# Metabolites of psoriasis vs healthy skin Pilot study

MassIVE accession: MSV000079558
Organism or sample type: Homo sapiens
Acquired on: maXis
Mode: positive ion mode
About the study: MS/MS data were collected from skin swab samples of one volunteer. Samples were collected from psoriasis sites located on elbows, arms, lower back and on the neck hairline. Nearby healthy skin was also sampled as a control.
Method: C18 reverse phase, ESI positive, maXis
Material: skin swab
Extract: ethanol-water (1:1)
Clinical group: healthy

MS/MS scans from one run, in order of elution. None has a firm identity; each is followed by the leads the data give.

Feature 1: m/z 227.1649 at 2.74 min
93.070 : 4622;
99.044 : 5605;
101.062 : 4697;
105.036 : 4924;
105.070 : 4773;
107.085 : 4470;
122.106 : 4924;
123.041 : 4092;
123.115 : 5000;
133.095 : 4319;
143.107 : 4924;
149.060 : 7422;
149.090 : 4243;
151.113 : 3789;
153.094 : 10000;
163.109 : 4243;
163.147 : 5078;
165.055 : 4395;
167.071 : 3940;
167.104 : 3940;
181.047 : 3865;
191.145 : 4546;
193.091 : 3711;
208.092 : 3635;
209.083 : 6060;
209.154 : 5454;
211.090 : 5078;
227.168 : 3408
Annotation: Tentative composition C13H23O3+. Some main peaks are unassigned, so the spectrum may be mixed.

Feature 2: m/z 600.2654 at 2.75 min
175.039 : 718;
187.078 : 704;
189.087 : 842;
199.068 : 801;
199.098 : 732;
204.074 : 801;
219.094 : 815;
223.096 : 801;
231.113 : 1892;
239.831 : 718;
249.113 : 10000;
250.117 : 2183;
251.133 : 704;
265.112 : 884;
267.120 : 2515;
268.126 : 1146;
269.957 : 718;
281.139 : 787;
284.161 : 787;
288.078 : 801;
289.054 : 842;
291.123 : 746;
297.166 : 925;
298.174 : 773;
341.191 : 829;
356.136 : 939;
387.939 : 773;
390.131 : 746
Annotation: [M+NH4]+ of C28H38O13; a weak lead is Lyoniresinol 9'-glucoside, COc1cc(C2c3c(cc(OC)c(O)c3OC)CC(CO)C2COC2OC(CO)C(O)C(O)C2O)cc(OC)c1O or something close to it. Likely class: Lignan glycosides. Estimated probability 0.56.
Peak formulas, by exact mass: 175.039: C10H7O3+; 223.096: C12H15O4+; 249.113: C14H17O4+; 281.139: C15H21O5+; 289.054: C11H13O9+; 291.123: C16H19O5+; 341.191: C25H25O+
Chance of each structure for C28H38O13 [M+NH4]+: Lyoniresinol 9'-glucoside, COc1cc(C2c3c(cc(OC)c(O)c3OC)CC(CO)C2COC2OC(CO)C(O)C(O)C2O)cc(OC)c1O: 56%; COc1cc(C2c3c(cc(OC)c(OC)c3O)CC(COC3OC(CO)C(O)C(O)C3O)C2CO)cc(O)c1OC: 7%; COc1cc(C2c3cc(OC)c(OC4OC(CO)C(O)C(O)C4O)c(OC)c3CC(CO)C2CO)cc(OC)c1O: 6%; Lyoniresinol 9-glucoside, COc1cc(C2c3c(cc(OC)c(O)c3OC)CC(COC3OC(CO)C(O)C(O)C3O)C2CO)cc(OC)c1O: 4%; 5,5'-Dimethoxylariciresinol 4-O-glucoside, COc1cc(CC2COC(c3cc(OC)c(OC4OC(CO)C(O)C(O)C4O)c(OC)c3)C2CO)cc(OC)c1O: 4%; not listed: 23%

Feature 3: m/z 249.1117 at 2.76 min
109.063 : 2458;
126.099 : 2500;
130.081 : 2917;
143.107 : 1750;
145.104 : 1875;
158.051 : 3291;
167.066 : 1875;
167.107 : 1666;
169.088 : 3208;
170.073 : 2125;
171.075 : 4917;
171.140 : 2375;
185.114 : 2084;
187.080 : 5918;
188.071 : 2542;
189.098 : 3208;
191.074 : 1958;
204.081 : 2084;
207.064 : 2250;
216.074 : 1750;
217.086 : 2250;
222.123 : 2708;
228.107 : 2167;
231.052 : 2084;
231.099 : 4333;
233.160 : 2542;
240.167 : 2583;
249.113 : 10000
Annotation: Composition C14H17O4+; not identified further. This scan alone may not settle the call. Some main peaks are unassigned, so the spectrum may be mixed.

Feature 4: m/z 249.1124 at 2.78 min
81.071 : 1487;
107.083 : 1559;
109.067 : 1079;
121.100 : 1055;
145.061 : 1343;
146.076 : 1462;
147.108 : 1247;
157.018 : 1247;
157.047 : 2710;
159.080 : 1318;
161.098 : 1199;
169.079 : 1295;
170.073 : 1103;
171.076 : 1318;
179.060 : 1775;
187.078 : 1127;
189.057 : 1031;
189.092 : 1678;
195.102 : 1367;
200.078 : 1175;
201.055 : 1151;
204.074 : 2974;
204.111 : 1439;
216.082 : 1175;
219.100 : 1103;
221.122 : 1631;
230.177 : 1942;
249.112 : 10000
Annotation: Tentative composition C14H17O4+. Some main peaks are unassigned, so the spectrum may be mixed.

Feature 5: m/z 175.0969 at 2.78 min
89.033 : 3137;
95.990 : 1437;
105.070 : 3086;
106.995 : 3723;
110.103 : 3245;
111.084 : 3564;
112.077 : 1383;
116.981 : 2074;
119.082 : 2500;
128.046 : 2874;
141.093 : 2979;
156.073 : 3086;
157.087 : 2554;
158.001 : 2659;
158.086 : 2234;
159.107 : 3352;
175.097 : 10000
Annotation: Composition C8H15O4+; not identified further. This scan alone may not settle the call. Some main peaks are unassigned, so the spectrum may be mixed.

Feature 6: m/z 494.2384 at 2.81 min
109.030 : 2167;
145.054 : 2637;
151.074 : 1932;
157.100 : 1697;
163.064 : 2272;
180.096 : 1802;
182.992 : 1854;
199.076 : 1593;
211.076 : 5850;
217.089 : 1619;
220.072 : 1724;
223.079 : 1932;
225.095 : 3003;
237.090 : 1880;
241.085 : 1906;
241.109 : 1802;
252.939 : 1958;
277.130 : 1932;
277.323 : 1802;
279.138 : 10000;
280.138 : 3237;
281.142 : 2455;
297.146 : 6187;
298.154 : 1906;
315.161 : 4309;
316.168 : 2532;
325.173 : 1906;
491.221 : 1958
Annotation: Tentative composition C25H36NO9+.

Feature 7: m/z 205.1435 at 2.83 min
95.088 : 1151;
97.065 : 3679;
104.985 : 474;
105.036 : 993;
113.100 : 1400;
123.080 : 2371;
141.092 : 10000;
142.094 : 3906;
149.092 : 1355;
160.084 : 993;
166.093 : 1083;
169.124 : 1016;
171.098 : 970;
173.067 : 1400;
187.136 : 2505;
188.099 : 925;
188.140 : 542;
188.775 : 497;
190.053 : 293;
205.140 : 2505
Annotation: Composition C10H21O4+; not identified further. This scan alone may not settle the call.

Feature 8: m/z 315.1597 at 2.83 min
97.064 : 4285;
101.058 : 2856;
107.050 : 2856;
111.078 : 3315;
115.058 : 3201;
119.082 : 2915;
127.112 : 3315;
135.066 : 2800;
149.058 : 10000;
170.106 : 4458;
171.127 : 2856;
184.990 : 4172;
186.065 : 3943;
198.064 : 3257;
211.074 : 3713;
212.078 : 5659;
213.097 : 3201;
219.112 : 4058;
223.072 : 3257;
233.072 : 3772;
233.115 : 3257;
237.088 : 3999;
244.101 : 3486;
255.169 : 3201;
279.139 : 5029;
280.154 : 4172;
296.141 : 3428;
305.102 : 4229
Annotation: Tentative composition C19H23O4+. Some main peaks are unassigned, so the spectrum may be mixed.

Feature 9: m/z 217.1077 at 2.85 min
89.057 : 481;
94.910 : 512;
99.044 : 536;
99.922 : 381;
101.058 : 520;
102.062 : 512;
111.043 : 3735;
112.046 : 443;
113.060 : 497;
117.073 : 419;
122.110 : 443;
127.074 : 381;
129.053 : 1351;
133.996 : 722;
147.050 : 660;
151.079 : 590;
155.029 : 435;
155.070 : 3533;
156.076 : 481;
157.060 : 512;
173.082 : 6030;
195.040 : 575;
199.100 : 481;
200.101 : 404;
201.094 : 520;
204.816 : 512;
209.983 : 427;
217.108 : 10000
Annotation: Tentative composition C10H17O5+.

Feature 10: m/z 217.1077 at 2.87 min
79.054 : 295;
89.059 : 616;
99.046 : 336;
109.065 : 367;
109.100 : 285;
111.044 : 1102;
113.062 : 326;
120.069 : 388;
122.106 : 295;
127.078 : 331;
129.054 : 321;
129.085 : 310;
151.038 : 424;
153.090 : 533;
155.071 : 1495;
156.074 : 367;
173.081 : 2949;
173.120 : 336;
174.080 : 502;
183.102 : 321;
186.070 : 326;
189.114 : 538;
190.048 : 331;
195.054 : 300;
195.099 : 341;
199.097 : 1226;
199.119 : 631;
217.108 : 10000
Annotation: Tentative composition C10H17O5+. Estimated probability 0.78.
Peak formulas, by exact mass: 79.054: C6H7+; 109.065: C7H9O+; 109.100: C8H13+; 111.044: C6H7O2+; 129.054: C6H9O3+ loss of C4H8O2; 155.071: C8H11O3+ loss of C2H6O2; 173.081: C8H13O4+ loss of C2H4O; 199.097: C10H15O4+ loss of H2O; 217.108: C10H17O5+ (precursor)

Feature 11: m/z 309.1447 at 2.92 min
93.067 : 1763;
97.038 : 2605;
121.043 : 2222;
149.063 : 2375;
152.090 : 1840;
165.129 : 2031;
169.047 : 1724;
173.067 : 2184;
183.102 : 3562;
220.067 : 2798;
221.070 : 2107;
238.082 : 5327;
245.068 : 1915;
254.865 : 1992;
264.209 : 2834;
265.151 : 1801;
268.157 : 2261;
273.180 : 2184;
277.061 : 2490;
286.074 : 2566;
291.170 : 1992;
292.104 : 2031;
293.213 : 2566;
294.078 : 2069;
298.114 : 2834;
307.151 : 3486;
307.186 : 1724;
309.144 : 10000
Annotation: Unknown.

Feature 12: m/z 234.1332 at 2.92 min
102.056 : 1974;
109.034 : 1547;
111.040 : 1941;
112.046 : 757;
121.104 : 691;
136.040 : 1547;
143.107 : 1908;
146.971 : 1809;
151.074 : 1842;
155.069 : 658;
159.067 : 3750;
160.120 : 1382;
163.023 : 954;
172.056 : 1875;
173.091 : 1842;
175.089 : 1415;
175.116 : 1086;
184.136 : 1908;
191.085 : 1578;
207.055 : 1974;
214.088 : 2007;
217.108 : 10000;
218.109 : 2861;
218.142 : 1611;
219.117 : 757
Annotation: Composition C10H20NO5+; not identified further. This scan alone may not settle the call.

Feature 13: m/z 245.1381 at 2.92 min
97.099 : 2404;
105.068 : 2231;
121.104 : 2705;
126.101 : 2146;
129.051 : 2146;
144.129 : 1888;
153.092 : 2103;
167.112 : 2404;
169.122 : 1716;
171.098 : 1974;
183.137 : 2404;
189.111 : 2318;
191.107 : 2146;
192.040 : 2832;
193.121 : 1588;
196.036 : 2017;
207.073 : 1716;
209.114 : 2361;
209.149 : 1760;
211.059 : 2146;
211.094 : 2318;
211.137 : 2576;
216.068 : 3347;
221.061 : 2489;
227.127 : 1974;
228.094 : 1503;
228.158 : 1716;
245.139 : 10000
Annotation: Composition C12H21O5+; not identified further. This scan alone may not settle the call. Some main peaks are unassigned, so the spectrum may be mixed.

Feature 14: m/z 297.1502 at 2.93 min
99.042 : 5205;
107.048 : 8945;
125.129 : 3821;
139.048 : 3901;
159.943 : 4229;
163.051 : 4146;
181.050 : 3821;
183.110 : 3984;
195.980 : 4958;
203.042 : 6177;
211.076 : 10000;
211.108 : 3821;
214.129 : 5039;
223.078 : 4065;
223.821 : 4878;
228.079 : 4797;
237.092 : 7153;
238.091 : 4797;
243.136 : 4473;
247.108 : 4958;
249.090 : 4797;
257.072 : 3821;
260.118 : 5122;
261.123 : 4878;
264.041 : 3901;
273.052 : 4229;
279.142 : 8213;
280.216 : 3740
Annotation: Tentative composition C19H21O3+. This scan alone may not settle the call. Some main peaks are unassigned, so the spectrum may be mixed.

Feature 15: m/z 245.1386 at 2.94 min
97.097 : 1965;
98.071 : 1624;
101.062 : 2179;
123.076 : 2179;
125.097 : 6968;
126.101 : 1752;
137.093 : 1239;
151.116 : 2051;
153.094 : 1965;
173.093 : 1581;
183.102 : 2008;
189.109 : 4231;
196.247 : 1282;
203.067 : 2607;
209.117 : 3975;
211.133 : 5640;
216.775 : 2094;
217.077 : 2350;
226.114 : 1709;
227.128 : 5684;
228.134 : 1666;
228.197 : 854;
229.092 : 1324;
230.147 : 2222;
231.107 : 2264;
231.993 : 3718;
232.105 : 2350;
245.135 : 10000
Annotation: Neutral losses: H2O to 227.128, 2 H2O to 209.117. Fragments with one fitting formula: 98.071 C4H8N3+.

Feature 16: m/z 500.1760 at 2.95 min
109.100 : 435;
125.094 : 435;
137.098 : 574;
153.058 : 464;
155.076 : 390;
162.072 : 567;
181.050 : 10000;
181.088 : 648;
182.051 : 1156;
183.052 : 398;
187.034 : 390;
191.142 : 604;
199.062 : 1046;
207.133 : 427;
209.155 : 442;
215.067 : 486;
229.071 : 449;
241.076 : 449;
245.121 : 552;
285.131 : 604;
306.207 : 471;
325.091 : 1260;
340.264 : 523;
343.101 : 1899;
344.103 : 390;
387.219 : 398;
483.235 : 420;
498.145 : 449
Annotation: Likely formula C22H26O12 ([M+NH4]+, ion C22H30NO12+). Estimated probability 0.87.
Peak formulas, by exact mass: 109.100: C8H13+; 181.050: C9H9O4+; 229.071: C10H13O6+; 306.207: C18H28NO3+; 325.091: C15H17O8+
Chance of each structure for C22H26O12 [M+NH4]+: 4-Hydroxy-2-methoxyphenol 1-O-(6-O-syringoyl)glucoside, COc1cc(O)ccc1OC1OC(COC(=O)c2cc(OC)c(O)c(OC)c2)C(O)C(O)C1O: 37%; COc1cc(OC2OC(COC(=O)c3cc(OC)c(O)c(OC)c3)C(O)C(O)C2O)ccc1O: 15%; COc1ccc(OC2OC(COC(=O)c3cc(OC)c(O)c(OC)c3)C(O)C(O)C2O)c(O)c1: 6%; COc1ccc(O)c(OC)c1C(=O)OCc1cccc(O)c1OC1OC(CO)C(O)C(O)C1O: 4%; not listed: 38%

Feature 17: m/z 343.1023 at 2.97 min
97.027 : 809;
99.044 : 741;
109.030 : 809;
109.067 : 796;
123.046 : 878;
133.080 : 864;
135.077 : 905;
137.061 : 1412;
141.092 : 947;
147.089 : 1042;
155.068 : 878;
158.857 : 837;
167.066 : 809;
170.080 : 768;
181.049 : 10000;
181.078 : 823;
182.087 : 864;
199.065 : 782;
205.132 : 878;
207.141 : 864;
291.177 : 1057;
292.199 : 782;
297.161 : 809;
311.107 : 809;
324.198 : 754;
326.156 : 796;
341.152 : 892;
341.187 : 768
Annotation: Tentative composition C15H19O9+. Estimated probability 0.59.
Peak formulas, by exact mass: 99.044: C5H7O2+; 181.049: C9H9O4+

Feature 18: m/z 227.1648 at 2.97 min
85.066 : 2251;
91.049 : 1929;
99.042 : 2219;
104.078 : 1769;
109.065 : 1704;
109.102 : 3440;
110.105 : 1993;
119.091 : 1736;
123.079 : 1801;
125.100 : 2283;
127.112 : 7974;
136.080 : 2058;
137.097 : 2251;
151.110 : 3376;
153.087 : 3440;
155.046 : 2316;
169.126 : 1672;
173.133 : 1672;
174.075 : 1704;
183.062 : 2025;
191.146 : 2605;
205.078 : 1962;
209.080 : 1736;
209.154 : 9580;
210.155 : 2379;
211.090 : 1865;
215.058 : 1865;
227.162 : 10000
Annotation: Neutral losses: H2O to 209.154, 3 H2O to 173.133. Fragments with one fitting formula: 127.112 C8H15O+, 109.065 C7H9O+.

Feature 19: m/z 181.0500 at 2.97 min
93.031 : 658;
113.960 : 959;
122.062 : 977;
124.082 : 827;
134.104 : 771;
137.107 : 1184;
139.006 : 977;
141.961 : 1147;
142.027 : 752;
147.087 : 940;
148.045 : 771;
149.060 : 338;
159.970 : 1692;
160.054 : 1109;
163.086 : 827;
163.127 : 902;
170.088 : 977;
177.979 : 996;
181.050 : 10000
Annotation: Composition C9H9O4+; not identified further. This scan alone may not settle the call.
